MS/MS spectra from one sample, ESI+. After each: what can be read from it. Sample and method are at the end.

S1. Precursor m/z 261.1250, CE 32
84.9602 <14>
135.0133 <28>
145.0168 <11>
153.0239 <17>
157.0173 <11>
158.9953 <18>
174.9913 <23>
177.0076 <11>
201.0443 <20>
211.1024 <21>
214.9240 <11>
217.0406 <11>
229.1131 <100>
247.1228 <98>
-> Unassigned. The spectrum may be mixed. tR 841 s.

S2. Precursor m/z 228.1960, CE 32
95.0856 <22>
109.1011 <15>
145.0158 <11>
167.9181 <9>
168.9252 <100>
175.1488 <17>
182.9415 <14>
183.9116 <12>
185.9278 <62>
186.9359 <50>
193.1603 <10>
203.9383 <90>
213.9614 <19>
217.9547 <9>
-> Best ion formula, uncertain: C13H26NO2+. This spectrum alone may not be enough to confirm it. Much of the strong signal is not assigned to this ion. The spectrum may be mixed. tR 842 s.

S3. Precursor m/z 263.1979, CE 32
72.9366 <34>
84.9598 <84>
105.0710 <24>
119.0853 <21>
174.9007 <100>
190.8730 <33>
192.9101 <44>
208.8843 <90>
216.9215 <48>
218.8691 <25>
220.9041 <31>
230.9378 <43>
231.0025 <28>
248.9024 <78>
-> Likely inorganic or metal-containing ion. The spectrum may be mixed. tR 842 s.

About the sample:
Organism: Homo sapiens
Acquired on: Thermo Q Exactive HF-X Orbitrap
Run type: standard
Material: NIST SRM 1950 blood plasma
Run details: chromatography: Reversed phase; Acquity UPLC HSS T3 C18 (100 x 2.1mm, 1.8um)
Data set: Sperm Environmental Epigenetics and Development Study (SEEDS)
